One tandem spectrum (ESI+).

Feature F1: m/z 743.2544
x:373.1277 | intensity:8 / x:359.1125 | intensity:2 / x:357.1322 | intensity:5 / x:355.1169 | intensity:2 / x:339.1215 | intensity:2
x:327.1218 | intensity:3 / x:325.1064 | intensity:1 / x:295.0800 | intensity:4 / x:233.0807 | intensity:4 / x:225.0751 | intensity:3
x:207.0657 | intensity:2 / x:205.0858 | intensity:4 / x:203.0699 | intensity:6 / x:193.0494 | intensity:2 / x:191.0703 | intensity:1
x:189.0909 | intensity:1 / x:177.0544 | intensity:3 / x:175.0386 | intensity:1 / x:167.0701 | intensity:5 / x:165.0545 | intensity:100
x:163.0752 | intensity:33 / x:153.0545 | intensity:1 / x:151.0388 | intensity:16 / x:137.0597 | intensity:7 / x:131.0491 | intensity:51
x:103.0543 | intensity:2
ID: Candidate ion formulas, none certain: C37H43O16+ (score 0.74, explains 100%). If right, neutral C37H42O16, [M+H]+. Under C37H43O16+: fragments: 373.1277 C20H21O7+, 357.1322 C20H21O6+, 203.0699 C12H11O3+, 167.0701 C9H11O3+, 165.0545 C9H9O3+, 163.0752 C10H11O2+, 151.0388 C8H7O3+, 137.0597 C8H9O2+, 131.0491 C9H7O+. Observed at 4.8 min.

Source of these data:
Species: Fraxinus pennsylvanica
Instrument: Orbitrap Fusion
This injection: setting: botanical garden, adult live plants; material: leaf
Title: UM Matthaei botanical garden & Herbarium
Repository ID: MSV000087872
